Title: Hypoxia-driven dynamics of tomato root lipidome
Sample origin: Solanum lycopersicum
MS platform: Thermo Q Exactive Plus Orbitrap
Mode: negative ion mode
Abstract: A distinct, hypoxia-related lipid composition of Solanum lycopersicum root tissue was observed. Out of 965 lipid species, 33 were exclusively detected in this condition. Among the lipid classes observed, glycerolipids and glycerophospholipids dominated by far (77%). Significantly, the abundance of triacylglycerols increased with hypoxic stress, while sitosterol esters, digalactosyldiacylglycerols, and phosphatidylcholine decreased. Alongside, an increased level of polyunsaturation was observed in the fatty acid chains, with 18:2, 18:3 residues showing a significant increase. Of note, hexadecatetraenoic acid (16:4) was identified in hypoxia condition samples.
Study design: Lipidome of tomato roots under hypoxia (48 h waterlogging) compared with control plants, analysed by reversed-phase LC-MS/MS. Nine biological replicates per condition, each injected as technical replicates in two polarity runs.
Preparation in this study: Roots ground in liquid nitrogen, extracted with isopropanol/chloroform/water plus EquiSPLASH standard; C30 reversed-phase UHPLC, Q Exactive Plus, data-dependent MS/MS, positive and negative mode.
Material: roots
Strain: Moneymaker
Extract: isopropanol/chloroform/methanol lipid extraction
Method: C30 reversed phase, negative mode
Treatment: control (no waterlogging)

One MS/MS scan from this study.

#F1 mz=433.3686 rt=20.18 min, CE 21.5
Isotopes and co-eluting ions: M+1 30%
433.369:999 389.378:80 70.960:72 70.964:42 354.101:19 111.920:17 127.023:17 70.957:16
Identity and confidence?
Likely formula C28H50O3 ([M-H]-, ion C28H49O3-).
